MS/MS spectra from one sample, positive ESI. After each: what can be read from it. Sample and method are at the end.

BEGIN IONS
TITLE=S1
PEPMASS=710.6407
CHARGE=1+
115.0867 100 C5H11N2O+
365.3167 61 C22H41N2O2+
383.3282 11 C22H43N2O3+
347.3057 8 C22H39N2O+
141.0659 5 C6H9N2O2+
665.5889 5
91.9048 3
END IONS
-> Best ion formula, uncertain: C42H84N3O5+. This ion alone may not settle the call. RT = 12.4 min

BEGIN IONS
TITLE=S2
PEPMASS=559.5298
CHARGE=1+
81.0701 100 C6H9+
101.0599 76 C5H9O2+
95.0856 52 C7H11+
79.0546 38 C6H7+
97.1015 37 C7H13+
133.1009 29 C10H13+
107.0855 28 C8H11+
109.1013 26 C8H13+
127.0755 25 C7H11O2+
83.0493 23 C5H7O+
83.0857 22 C6H11+
93.0699 19 C7H9+
111.1170 19 C8H15+
145.0859 18 C7H13O3+
85.1016 17 C6H13+
109.0650 16 C7H9O+
123.1167 16 C9H15+
469.4793 16
END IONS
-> Best ion formula, uncertain: C34H71O5+. This ion alone may not settle the call. RT = 11.7 min

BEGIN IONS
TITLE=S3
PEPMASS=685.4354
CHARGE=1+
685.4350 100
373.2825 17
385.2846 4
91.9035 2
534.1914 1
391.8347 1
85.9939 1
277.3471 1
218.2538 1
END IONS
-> Ion formula C42H63NaO4P+; adduct and structure open. This ion alone may not settle the call. RT = 11.7 min

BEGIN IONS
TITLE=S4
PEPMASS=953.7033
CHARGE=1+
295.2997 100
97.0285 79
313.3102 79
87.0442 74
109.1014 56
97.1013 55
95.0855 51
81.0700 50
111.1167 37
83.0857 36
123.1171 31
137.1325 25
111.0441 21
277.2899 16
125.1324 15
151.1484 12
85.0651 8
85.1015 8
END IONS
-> Small ions: 151.1484 C11H19+, 137.1325 C10H17+, 125.1324 C9H17+, 123.1171 C9H15+, 111.1167 C8H15+, 111.0441 C6H7O2+, 109.1014 C8H13+, 97.1013 C7H13+, 97.0285 C5H5O2+, 95.0855 C7H11+, 87.0442 C4H7O2+, 85.1015 C6H13+, 85.0651 C5H9O+, 83.0857 C6H11+, 81.0700 C6H9+. No formula scored well. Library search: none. RT = 12.0 min

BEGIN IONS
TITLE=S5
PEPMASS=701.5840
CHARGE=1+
701.5807 100 C41H78N2NaO5+ (precursor)
401.3144 46 C23H42N2NaO2+
387.2980 14 C22H40N2NaO2+
539.0538 2
665.6600 2
135.8893 2
428.8273 2
458.0901 1
300.7745 1
230.9347 1
162.2108 1
110.1417 1
END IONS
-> C41H78N2NaO5+; most likely C41H78N2O5 as [M+Na]+. No structure assigned. This ion alone may not settle the call. RT = 13.1 min

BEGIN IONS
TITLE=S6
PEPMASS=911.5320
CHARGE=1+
633.2330 100
539.2053 75
911.5268 36 C54H72N4NaO7+ (precursor)
557.2166 23 C32H30N4NaO4+
583.1933 22
589.2454 17 C35H33N4O5+
615.2226 12 C34H32N4NaO6+
571.2303 5
420.8582 5
595.6027 5
305.1453 4 C11H21N4O6+
346.2091 4
757.2793 4
118.1201 4
END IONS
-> C54H72N4NaO7+; most likely C54H72N4O7 as [M+Na]+. No structure assigned. RT = 13.3 min

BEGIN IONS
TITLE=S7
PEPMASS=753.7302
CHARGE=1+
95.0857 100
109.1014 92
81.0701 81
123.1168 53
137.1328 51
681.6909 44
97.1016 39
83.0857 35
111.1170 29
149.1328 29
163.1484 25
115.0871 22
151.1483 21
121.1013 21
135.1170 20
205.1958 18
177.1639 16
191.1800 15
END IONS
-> Small ions: 163.1484 C12H19+, 151.1483 C11H19+, 149.1328 C11H17+, 137.1328 C10H17+, 135.1170 C10H15+, 123.1168 C9H15+, 121.1013 C9H13+, 115.0871 C5H11N2O+, 111.1170 C8H15+, 109.1014 C8H13+, 97.1016 C7H13+, 95.0857 C7H11+, 83.0857 C6H11+, 81.0701 C6H9+. Ranked ion formulas (unconfirmed): C55H93+ (score 0.14, explains 90%). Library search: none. RT = 11.6 min

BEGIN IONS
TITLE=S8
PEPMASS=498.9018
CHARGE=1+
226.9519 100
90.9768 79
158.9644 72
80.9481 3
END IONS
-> Likely salt cluster ion: C7H3O10F6Na6+. RT = 13.7 min

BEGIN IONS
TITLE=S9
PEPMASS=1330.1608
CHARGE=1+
115.0867 100 C5H11N2O+
365.3167 74 C22H41N2O2+
383.3273 12 C22H43N2O3+
665.5833 12
347.3061 9 C22H39N2O+
141.0660 4
233.2272 2
END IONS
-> Tentatively CCCCCC=CCCCCCCCC(=O)OC(CCCCCCCCCCC)CCCCCCCC(=O)NC(CCCN)C(=O)O or a related isomer (C40H76N2O5, [2M+H]+). Likely class: Carboxylic acids and derivatives. This ion alone may not settle the call. RT = 12.4 min

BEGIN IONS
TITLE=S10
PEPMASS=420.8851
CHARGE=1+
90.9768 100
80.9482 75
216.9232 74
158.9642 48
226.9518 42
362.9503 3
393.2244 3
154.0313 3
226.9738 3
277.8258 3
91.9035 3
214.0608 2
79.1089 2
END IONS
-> Likely inorganic or metal-containing ion. RT = 13.7 min

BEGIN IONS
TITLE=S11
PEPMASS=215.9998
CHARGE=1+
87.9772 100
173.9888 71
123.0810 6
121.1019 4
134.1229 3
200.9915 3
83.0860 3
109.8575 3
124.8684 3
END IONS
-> Mass differences fit C2H2O to 173.9888. No formula scored well. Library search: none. RT = 13.1 min

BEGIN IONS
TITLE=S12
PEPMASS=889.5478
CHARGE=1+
593.2406 100 C34H33N4O6+
533.2193 81 C32H29N4O4+
611.2515 35 C34H35N4O7+
561.2150 17 C33H29N4O5+
505.2214 10
487.2135 10
517.2234 10
551.2270 6
461.2003 6 C34H25N2+
459.2166 5 C29H31O5+
515.2022 5
610.2426 4
491.2062 4
289.7471 4
339.0866 4
264.9472 4
END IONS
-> C54H73N4O7+; most likely C54H72N4O7 as [M+H]+. No structure assigned. Likely class: Tetrapyrroles and derivatives. RT = 13.3 min

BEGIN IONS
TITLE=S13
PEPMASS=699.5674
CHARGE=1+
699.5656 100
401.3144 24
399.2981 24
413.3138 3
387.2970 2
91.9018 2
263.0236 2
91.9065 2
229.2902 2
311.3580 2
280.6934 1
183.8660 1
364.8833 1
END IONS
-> Ranked ion formulas (unconfirmed): C43H75N2O5+ (score 0.11, explains 56%). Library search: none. RT = 11.9 min

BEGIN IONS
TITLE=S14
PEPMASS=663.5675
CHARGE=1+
115.0867 100 C5H11N2O+
351.3009 40 C21H39N2O2+
495.2637 11
551.3320 6
363.2992 6
333.2895 6 C21H37N2O+
439.2036 6
383.1411 4
141.0660 4
607.3883 3
349.3233 2
113.0708 2
327.0793 2
437.3450 2
END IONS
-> C40H75N2O5+; most likely C40H74N2O5 as [M+H]+. No structure assigned. Likely class: Carboxylic acids and derivatives. RT = 11.7 min.
Structure candidates for C40H74N2O5 [M+H]+, most likely first: Cepaciamide A, CCCCCCCCCCCCCC(CC(=O)NC1CCCNC1=O)OC(=O)C(O)CCC1CC1CCCCCCCCCCCC, p=21% | CCCCCCCCCCCCCC(CC(=O)NC1CCCNC1=O)OC(=O)C(O)CCCCCCCCC1CC1CCCCCC, p=6% | other, p=73%

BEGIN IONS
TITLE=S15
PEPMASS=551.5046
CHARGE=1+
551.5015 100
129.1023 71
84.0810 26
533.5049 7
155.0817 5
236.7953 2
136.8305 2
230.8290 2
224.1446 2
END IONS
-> Small ions: 155.0817 C7H11N2O2+, 129.1023 C6H13N2O+, 84.0810 C5H10N+. Commonly read as 84.0810 (lysine or pipecolate immonium), though other structures fit. No formula scored well. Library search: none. RT = 12.0 min

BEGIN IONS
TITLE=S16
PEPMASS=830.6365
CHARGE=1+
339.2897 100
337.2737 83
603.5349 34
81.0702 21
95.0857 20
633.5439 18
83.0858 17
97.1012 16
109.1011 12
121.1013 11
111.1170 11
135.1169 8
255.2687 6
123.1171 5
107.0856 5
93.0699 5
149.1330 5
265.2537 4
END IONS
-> Small ions: 135.1169 C10H15+, 123.1171 C9H15+, 121.1013 C9H13+, 111.1170 C8H15+, 109.1011 C8H13+, 107.0856 C8H11+, 97.1012 C7H13+, 95.0857 C7H11+, 83.0858 C6H11+, 81.0702 C6H9+. No formula scored well. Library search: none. RT = 11.6 min

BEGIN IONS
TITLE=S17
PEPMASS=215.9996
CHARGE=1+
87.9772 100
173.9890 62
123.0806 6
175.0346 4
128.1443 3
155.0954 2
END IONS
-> Mass differences fit C2H2O to 173.9890. No formula scored well. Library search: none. RT = 12.3 min

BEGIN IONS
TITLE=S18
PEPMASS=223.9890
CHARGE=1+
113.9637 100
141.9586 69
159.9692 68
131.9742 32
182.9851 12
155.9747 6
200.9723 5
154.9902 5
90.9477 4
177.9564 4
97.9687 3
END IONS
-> Likely inorganic or metal-containing ion. RT = 13.8 min

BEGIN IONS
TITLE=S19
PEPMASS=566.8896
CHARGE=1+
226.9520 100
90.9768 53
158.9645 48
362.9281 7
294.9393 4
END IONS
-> Likely inorganic or metal-containing ion. RT = 13.7 min

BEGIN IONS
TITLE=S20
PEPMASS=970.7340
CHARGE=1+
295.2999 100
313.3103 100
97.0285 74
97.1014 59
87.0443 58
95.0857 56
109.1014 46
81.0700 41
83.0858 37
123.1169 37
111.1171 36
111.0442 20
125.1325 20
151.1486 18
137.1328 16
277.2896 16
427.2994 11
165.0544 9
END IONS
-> Small ions: 151.1486 C11H19+, 137.1328 C10H17+, 125.1325 C9H17+, 123.1169 C9H15+, 111.1171 C8H15+, 111.0442 C6H7O2+, 109.1014 C8H13+, 97.1014 C7H13+, 97.0285 C5H5O2+, 95.0857 C7H11+, 87.0443 C4H7O2+, 83.0858 C6H11+, 81.0700 C6H9+. No formula scored well. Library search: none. RT = 12.0 min

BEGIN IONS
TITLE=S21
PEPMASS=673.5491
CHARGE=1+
673.5496 100 C39H74N2NaO5+ (precursor)
387.2985 34 C22H40N2NaO2+
373.2829 24 C21H38N2NaO2+
END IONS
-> Tentatively CCCCCC=CCCCCCCCC(=O)OC(CCCCCCCCCC)CCCCCCCC(=O)NC(CCCN)C(=O)O or a related isomer (C39H74N2O5, [M+Na]+). Likely class: Carboxylic acids and derivatives. This ion alone may not settle the call. RT = 11.9 min

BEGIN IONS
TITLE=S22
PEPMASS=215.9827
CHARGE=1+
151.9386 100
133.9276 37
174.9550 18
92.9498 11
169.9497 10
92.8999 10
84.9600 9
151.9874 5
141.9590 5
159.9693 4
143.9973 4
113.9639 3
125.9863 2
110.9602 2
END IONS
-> Likely inorganic or metal-containing ion. RT = 13.8 min

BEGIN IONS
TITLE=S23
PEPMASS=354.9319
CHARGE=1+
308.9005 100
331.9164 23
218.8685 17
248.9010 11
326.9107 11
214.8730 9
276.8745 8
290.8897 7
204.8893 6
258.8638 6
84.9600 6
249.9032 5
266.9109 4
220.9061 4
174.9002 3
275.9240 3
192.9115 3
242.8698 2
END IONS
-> Likely inorganic or metal-containing ion. RT = 13.8 min

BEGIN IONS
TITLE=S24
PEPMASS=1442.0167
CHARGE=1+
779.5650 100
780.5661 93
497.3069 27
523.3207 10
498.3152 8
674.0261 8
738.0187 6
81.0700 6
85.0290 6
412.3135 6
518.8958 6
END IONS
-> Small ions: 85.0290 C4H5O2+, 81.0700 C6H9+. No formula scored well. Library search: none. RT = 11.8 min

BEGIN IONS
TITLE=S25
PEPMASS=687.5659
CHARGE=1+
687.5651 100 C40H76N2NaO5+ (precursor)
387.2982 47 C22H40N2NaO2+
401.3142 12 C23H42N2NaO2+
373.2842 3
134.8606 1
276.0893 1
78.8981 1
80.0258 1
END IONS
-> Tentatively CCCCCC=CCCCCCCCC(=O)OC(CCCCCCCCCCC)CCCCCCCC(=O)NC(CCCN)C(=O)O or a related isomer (C40H76N2O5, [M+Na]+). Likely class: Carboxylic acids and derivatives. This ion alone may not settle the call. RT = 12.8 min

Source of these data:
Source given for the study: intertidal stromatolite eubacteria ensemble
MS platform: Q Exactive
Preparation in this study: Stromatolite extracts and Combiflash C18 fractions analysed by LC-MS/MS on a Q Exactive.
Run details: setting: intertidal pool
Data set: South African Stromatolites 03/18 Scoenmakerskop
